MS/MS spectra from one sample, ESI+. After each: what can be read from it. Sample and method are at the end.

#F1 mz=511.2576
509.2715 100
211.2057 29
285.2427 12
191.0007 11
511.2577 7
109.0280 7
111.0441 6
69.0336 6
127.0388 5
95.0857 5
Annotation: Ion formula probably C23H43O10S+. This ion alone may not settle the call. Some main peaks are unassigned, so the spectrum may be mixed. RT = 14.3 min

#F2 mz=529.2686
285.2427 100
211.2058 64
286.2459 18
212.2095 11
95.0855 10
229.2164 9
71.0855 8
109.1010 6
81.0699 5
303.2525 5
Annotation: Tentatively the lipid SQMG 14:0 (C23H44O11S, [M+H]+). RT = 14.3 min.
Peak formulas, by exact mass: m/z 71.0855 C5H11+ | m/z 81.0699 C6H9+ | m/z 95.0855 C7H11+ | m/z 109.1010 C8H13+ | m/z 211.2058 C14H27O+ | m/z 229.2164 C14H29O2+ | m/z 285.2427 C17H33O3+ | m/z 303.2525 C17H35O4+

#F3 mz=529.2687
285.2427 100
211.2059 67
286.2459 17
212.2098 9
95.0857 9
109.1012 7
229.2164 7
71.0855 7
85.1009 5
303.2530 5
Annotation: Probably SQMG 14:0, C23H44O11S, as [M+H]+. RT = 14.5 min.
Peak formulas, by exact mass: m/z 71.0855 C5H11+ | m/z 85.1009 C6H13+ | m/z 95.0857 C7H11+ | m/z 109.1012 C8H13+ | m/z 211.2059 C14H27O+ | m/z 229.2164 C14H29O2+ | m/z 285.2427 C17H33O3+ | m/z 303.2530 C17H35O4+

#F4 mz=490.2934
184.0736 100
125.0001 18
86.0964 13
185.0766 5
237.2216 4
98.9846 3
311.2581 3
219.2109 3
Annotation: Tentatively the lipid LPC 16:3 (C24H44NO7P, [M+H]+). RT = 14.5 min.
Peak formulas, by exact mass: m/z 86.0964 C5H12N+ | m/z 125.0001 C2H6O4P+ | m/z 184.0736 C5H15NO4P+ | m/z 237.2216 C16H29O+

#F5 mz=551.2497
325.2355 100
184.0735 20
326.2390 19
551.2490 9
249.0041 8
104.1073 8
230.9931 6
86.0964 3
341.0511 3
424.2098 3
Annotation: Tentatively the lipid SQMG 14:0 (C23H44O11S, [M+Na]+). RT = 14.5 min.
Peak formulas, by exact mass: m/z 184.0735 C9H12O4+• | m/z 325.2355 C17H34NaO4+ | m/z 551.2490 C23H44NaO11S+ precursor

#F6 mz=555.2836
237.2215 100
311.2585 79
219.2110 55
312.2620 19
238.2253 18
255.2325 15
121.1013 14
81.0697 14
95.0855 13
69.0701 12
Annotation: Ion C25H47O11S+, likely [M+H]+ of C25H46O11S; structure open. Class: Glycerolipids. RT = 14.7 min.
Peak formulas, by exact mass: m/z 69.0701 C5H9+ | m/z 81.0697 C6H9+ | m/z 95.0855 C7H11+ | m/z 121.1013 C9H13+ | m/z 219.2110 C16H27+ | m/z 237.2215 C16H29O+ | m/z 255.2325 C16H31O2+ | m/z 311.2585 C19H35O3+

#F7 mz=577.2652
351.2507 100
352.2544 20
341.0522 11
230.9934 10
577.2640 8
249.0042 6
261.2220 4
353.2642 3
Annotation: Tentatively the lipid SQMG 16:1 (C25H46O11S, [M+Na]+). RT = 14.7 min.
Peak formulas, by exact mass: m/z 341.0522 C9H18NaO10S+ | m/z 351.2507 C19H36NaO4+ | m/z 577.2640 C25H46NaO11S+ precursor

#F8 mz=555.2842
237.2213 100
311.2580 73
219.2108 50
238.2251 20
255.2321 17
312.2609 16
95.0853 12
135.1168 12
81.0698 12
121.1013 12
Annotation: Tentatively the lipid SQMG 16:1 (C25H46O11S, [M+H]+). RT = 14.7 min.
Peak formulas, by exact mass: m/z 81.0698 C6H9+ | m/z 95.0853 C7H11+ | m/z 121.1013 C9H13+ | m/z 135.1168 C10H15+ | m/z 219.2108 C16H27+ | m/z 237.2213 C16H29O+ | m/z 255.2321 C16H31O2+ | m/z 311.2580 C19H35O3+

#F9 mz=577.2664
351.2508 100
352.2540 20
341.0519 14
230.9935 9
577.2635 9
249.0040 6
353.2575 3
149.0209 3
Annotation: Tentatively the lipid SQMG 16:1 (C25H46O11S, [M+Na]+). RT = 14.7 min.
Peak formulas, by exact mass: m/z 341.0519 C9H18NaO10S+ | m/z 351.2508 C19H36NaO4+ | m/z 577.2635 C25H46NaO11S+ precursor

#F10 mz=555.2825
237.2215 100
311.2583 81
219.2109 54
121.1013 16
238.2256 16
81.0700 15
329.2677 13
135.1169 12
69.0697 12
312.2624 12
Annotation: Ion C25H47O11S+, likely [M+H]+ of C25H46O11S; structure open. Class: Glycerolipids. RT = 14.9 min.
Peak formulas, by exact mass: m/z 69.0697 C5H9+ | m/z 81.0700 C6H9+ | m/z 121.1013 C9H13+ | m/z 135.1169 C10H15+ | m/z 219.2109 C16H27+ | m/z 237.2215 C16H29O+ | m/z 311.2583 C19H35O3+

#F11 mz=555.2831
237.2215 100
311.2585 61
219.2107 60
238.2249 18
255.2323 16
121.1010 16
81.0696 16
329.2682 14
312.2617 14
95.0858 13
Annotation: Ion C25H47O11S+, likely [M+H]+ of C25H46O11S; structure open. Class: Glycerolipids. RT = 14.9 min.
Peak formulas, by exact mass: m/z 81.0696 C6H9+ | m/z 95.0858 C7H11+ | m/z 121.1010 C9H13+ | m/z 219.2107 C16H27+ | m/z 237.2215 C16H29O+ | m/z 255.2323 C16H31O2+ | m/z 311.2585 C19H35O3+ | m/z 329.2682 C19H37O4+

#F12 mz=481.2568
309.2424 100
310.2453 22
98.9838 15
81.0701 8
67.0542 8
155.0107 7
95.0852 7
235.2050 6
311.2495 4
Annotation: Probably LPG 16:2, C22H41O9P, as [M+H]+. RT = 15.0 min.
Peak formulas, by exact mass: m/z 67.0542 C5H7+ | m/z 81.0701 C6H9+ | m/z 95.0852 C7H11+ | m/z 98.9838 H4O4P+ | m/z 155.0107 C3H8O5P+ | m/z 235.2050 C16H27O+ | m/z 309.2424 C19H33O3+ loss of C3H9O6P

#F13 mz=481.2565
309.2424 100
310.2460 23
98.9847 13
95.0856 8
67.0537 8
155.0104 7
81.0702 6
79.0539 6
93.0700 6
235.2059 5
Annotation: Probably LPG 16:2, C22H41O9P, as [M+H]+. RT = 15.0 min.
Peak formulas, by exact mass: m/z 67.0537 C5H7+ | m/z 79.0539 C6H7+ | m/z 81.0702 C6H9+ | m/z 93.0700 C7H9+ | m/z 95.0856 C7H11+ | m/z 98.9847 H4O4P+ | m/z 155.0104 C3H8O5P+ | m/z 235.2059 C16H27O+ | m/z 309.2424 C19H33O3+ loss of C3H9O6P

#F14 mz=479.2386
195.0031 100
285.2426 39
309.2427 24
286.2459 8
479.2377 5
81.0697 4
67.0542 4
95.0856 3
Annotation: Tentatively the lipid LPG 14:0 (C20H41O9P, [M+Na]+). RT = 15.2 min.
Peak formulas, by exact mass: m/z 81.0697 C6H9+ | m/z 195.0031 C3H9NaO6P+ | m/z 285.2426 C17H33O3+ loss of C3H8NaO6P | m/z 309.2427 C19H33O3+ loss of CH8NaO6P | m/z 479.2377 C20H41NaO9P+ precursor

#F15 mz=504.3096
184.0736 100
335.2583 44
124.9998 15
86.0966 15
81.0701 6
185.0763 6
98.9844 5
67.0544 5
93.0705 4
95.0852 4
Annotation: Tentatively the lipid LPC 17:3 (C25H46NO7P, [M+H]+). RT = 15.4 min.
Peak formulas, by exact mass: m/z 67.0544 C5H7+ | m/z 81.0701 C6H9+ | m/z 86.0966 C5H12N+ | m/z 93.0705 C7H9+ | m/z 98.9844 H4O4P+ | m/z 124.9998 C2H6O4P+ | m/z 184.0736 C5H15NO4P+ | m/z 335.2583 C21H35O3+ loss of C4H12NO4P

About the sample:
Source: Pseudo-nitzschia multistriata
MS platform: Bruker Daltonics maXis series
Run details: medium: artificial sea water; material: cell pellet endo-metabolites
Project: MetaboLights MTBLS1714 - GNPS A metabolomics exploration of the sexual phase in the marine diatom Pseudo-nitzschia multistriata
Keywords: GNPS Metabolomics MetaboLights
Accession: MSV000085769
